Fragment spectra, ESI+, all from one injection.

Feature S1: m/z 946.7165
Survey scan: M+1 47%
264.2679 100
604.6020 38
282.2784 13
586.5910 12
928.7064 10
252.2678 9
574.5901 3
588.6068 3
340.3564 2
Composition C52H100NO13+; not identified further. RT 713 s. Energy setting: 25.

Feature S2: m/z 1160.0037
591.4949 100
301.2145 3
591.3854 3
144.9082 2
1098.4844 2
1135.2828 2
Composition C70H136NaO10+; not identified further. Another ion of the same compound would help confirm this. Some main peaks are unassigned, so the spectrum may be mixed. RT 713 s. Energy setting: 25.

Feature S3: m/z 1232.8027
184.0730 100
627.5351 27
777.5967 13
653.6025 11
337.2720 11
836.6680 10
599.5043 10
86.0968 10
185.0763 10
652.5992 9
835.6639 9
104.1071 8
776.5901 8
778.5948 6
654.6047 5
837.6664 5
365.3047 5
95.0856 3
Small ions: 104.1071 C5H14NO+, 86.0968 C5H12N+. Formula: undetermined. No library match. RT 714 s. Energy setting: 25.

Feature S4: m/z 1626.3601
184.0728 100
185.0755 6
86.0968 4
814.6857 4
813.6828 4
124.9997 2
[2M+H]+ of SM 42:2;O2, C47H93N2O6P. Another ion of the same compound would help confirm this. RT 714 s. Energy setting: 25.
Peak formulas, by exact mass: 86.0968 = C5H12N+

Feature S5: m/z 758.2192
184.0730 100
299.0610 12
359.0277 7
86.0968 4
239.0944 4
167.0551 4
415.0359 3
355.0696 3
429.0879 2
Reads as siloxane background ion. This scan alone may not settle the call. The spectrum may be mixed. RT 715 s. Energy setting: 25.

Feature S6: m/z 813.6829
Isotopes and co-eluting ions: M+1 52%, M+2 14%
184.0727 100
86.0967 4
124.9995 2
Composition C47H94N2O6P+; not identified further. RT 716 s. Energy setting: 25.

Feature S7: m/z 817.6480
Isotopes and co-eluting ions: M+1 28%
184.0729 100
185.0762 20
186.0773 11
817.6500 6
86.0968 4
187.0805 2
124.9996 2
[M+H]+ of PC 38:1, C46H90NO8P. The selected precursor is its M+1 isotope peak. RT 717 s. Energy setting: 25.

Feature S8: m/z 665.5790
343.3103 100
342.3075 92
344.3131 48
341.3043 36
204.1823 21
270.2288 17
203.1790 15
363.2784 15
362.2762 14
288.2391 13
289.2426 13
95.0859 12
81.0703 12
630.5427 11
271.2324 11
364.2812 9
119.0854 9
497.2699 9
Precursor loses H2O + NH3 to 630.5427. Small ions: 119.0854 C9H11+, 95.0859 C7H11+, 81.0703 C6H9+. Formula: undetermined. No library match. RT 717 s. Energy setting: 25.

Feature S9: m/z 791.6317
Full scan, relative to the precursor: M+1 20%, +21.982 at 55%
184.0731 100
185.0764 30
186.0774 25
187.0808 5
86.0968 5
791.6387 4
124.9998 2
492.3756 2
Composition C44H89NO8P+; not identified further. The selected precursor is its M+1 isotope peak. RT 718 s. Energy setting: 25.

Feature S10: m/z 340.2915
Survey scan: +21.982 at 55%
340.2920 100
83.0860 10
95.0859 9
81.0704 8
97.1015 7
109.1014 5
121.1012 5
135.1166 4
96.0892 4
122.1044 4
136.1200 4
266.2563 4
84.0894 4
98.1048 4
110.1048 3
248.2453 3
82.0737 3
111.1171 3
[M+H-H2O]+ of MG 18:1, C21H40O4. The selected precursor is its M+1 isotope peak. RT 718 s. Energy setting: 25.

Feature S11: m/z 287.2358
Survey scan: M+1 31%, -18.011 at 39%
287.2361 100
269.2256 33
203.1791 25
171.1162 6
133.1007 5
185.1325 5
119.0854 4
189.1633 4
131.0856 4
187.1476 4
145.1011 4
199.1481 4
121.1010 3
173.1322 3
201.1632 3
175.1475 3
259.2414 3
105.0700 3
Composition C20H31O+; not identified further. RT 719 s. Energy setting: 25.
Peak formulas, by exact mass: 287.2361 = precursor | 203.1791 = C15H23+ (loss of C5H8O) | 199.1481 = C15H19+ (loss of C5H12O) | 189.1633 = C14H21+ (loss of C6H10O) | 187.1476 = C14H19+ (loss of C6H12O) | 185.1325 = C14H17+ (loss of C6H14O) | 175.1475 = C13H19+ (loss of C7H12O) | 173.1322 = C13H17+ (loss of C7H14O) | 171.1162 = C13H15+ (loss of C7H16O) | 145.1011 = C11H13+ (loss of C9H18O) | 133.1007 = C10H13+ (loss of C10H18O) | 131.0856 = C10H11+ (loss of C10H20O) | 121.1010 = C9H13+ (loss of C11H18O) | 119.0854 = C9H11+ (loss of C11H20O) | 105.0700 = C8H9+ (loss of C12H22O)

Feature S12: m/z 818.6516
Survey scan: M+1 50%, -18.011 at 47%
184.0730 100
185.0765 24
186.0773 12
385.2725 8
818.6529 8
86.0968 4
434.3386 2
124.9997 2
Probably PC 38:1, C46H90NO8P, as [M+H]+. The selected precursor is its M+2 isotope peak. RT 719 s. Energy setting: 25.

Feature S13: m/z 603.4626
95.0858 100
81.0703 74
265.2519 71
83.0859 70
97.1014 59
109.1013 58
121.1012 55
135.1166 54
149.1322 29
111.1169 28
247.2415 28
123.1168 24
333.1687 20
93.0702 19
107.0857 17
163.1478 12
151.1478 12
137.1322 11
[M+H]+ of C37H62O6; a weak lead is 1-O,4-O-didecyl 2-O-octyl benzene-1,2,4-tricarboxylate, CCCCCCCCCCOC(=O)c1ccc(C(=O)OCCCCCCCCCC)c(C(=O)OCCCCCCCC)c1 or something close to it. This scan alone may not settle the call. The spectrum may be mixed. RT 719 s. Energy setting: 25.
Peak formulas, by exact mass: 247.2415 = C18H31+ | 163.1478 = C12H19+ | 151.1478 = C11H19+ | 149.1322 = C11H17+ | 137.1322 = C10H17+ | 135.1166 = C10H15+ | 123.1168 = C9H15+ | 121.1012 = C9H13+ | 111.1169 = C8H15+ | 109.1013 = C8H13+ | 107.0857 = C8H11+ | 97.1014 = C7H13+ | 95.0858 = C7H11+ | 93.0702 = C7H9+ | 83.0859 = C6H11+ | 81.0703 = C6H9+
Possible structures for C37H62O6 [M+H]+ (probability): 1-O,2-O-didecyl 4-O-octyl benzene-1,2,4-tricarboxylate, CCCCCCCCCCOC(=O)c1ccc(C(=O)OCCCCCCCC)cc1C(=O)OCCCCCCCCCC 0.15 | 2-O,4-O-didecyl 1-O-octyl benzene-1,2,4-tricarboxylate, CCCCCCCCCCOC(=O)c1ccc(C(=O)OCCCCCCCC)c(C(=O)OCCCCCCCCCC)c1 0.07 | 1-O,4-O-didecyl 2-O-octyl benzene-1,2,4-tricarboxylate, CCCCCCCCCCOC(=O)c1ccc(C(=O)OCCCCCCCCCC)c(C(=O)OCCCCCCCC)c1 0.07 | other 0.71

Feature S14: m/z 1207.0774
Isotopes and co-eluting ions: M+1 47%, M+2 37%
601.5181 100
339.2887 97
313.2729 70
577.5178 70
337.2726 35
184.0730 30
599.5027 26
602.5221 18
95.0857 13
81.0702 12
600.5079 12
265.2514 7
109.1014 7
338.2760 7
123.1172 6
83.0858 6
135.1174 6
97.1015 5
Small ions: 135.1174 C10H15+, 123.1172 C9H15+, 109.1014 C8H13+, 97.1015 C7H13+, 95.0857 C7H11+, 83.0858 C6H11+, 81.0702 C6H9+. Formula: undetermined. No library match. RT 719 s. Energy setting: 25.

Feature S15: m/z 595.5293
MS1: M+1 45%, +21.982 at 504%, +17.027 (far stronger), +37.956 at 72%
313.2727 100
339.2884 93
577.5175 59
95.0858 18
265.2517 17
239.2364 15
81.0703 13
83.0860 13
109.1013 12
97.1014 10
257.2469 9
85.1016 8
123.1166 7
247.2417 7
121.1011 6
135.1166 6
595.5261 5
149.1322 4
Composition C37H71O5+; not identified further. RT 720 s. Energy setting: 25.

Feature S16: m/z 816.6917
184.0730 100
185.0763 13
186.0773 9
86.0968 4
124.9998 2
Best ion formula, uncertain: C46H95N3O6P+. Another ion of the same compound would help confirm this. The spectrum may be mixed. RT 721 s. Energy setting: 25.
Peak formulas, by exact mass: 86.0968 = C5H12N+

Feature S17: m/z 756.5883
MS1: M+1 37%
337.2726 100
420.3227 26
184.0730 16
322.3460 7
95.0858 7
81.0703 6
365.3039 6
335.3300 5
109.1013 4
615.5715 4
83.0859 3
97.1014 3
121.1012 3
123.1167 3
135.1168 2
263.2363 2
Composition C43H83NO7P+; not identified further. RT 722 s. Energy setting: 25.

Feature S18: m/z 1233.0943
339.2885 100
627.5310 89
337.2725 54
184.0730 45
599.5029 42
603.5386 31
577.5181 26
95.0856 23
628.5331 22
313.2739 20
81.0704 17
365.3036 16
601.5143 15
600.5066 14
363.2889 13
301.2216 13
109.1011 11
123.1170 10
Small ions: 123.1170 C9H15+, 109.1011 C8H13+, 95.0856 C7H11+, 81.0704 C6H9+. Formula: undetermined. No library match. RT 725 s. Energy setting: 25.

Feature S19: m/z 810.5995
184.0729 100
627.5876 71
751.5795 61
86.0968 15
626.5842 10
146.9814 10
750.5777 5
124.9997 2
Likely formula C46H84NO8P ([M+H]+, ion C46H85NO8P+). Likely class: Glycerophospholipids. The spectrum may be mixed. RT 725 s. Energy setting: 25.
Peak formulas, by exact mass: 184.0729 = C5H15NO4P+ | 86.0968 = C5H12N+

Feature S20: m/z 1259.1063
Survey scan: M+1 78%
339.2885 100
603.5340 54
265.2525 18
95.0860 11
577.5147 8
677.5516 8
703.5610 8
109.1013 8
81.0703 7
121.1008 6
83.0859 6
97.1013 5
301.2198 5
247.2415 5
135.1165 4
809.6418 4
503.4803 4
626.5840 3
Composition C78H148NO10+; not identified further. Another ion of the same compound would help confirm this. RT 726 s. Energy setting: 25.

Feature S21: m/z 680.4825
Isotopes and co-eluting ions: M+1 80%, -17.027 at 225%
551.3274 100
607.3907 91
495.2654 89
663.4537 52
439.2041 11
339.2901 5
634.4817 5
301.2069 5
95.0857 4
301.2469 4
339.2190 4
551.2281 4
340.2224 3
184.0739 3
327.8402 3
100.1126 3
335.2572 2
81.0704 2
[M+NH4]+ of C42H63O4P; probably Tris(2,4-di-tert-butylphenyl)phosphate, CC(C)(C)c1ccc(OP(=O)(Oc2ccc(C(C)(C)C)cc2C(C)(C)C)Oc2ccc(C(C)(C)C)cc2C(C)(C)C)c(C(C)(C)C)c1 or a near isomer. RT 726 s. Energy setting: 25.
Peak formulas, by exact mass: 663.4537 = C42H64O4P+ (loss of NH3) | 607.3907 = C38H56O4P+ (loss of C4H11N) | 551.3274 = C34H48O4P+ (loss of C8H19N) | 495.2654 = C30H40O4P+ (loss of C12H27N) | 439.2041 = C26H32O4P+ | 95.0857 = C7H11+
Possible structures for C42H63O4P [M+NH4]+ (probability): Tris(2,4-di-tert-butylphenyl)phosphate, CC(C)(C)c1ccc(OP(=O)(Oc2ccc(C(C)(C)C)cc2C(C)(C)C)Oc2ccc(C(C)(C)C)cc2C(C)(C)C)c(C(C)(C)C)c1 0.35 | tris(3,5-ditert-butylphenyl) phosphate, CC(C)(C)c1cc(OP(=O)(Oc2cc(C(C)(C)C)cc(C(C)(C)C)c2)Oc2cc(C(C)(C)C)cc(C(C)(C)C)c2)cc(C(C)(C)C)c1 0.04 | other 0.61

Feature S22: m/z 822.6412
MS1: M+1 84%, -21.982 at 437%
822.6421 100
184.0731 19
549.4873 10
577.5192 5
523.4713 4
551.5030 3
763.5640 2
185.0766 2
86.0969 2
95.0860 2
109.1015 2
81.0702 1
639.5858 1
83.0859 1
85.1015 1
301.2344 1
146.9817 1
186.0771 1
Small ions: 109.1015 C8H13+, 95.0860 C7H11+, 86.0969 C5H12N+, 85.1015 C6H13+, 83.0859 C6H11+, 81.0702 C6H9+. Formula: undetermined. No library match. RT 726 s. Energy setting: 25.

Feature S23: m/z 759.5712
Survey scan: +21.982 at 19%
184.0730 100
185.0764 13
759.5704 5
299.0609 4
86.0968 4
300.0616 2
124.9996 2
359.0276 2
Probably PC 34:2, C42H80NO8P, as [M+H]+. The selected precursor is its M+1 isotope peak. RT 726 s. Energy setting: 25.

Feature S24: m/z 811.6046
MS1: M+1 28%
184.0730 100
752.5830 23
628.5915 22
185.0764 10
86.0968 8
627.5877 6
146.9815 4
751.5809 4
Probably PC 38:4, C46H84NO8P, as [M+H]+. The selected precursor is its M+1 isotope peak. RT 726 s. Energy setting: 25.

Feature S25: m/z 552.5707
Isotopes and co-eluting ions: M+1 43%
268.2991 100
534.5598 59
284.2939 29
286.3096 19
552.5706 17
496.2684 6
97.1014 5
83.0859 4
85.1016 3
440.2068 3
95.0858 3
Best ion formula, uncertain: C36H74NO2+. The call may need more than this one scan. RT 727 s. Energy setting: 25.

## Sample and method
Instrument: Thermo Q Exactive Plus Orbitrap
Run type: pooled QC
Method: positive mode, reversed phase C18
Run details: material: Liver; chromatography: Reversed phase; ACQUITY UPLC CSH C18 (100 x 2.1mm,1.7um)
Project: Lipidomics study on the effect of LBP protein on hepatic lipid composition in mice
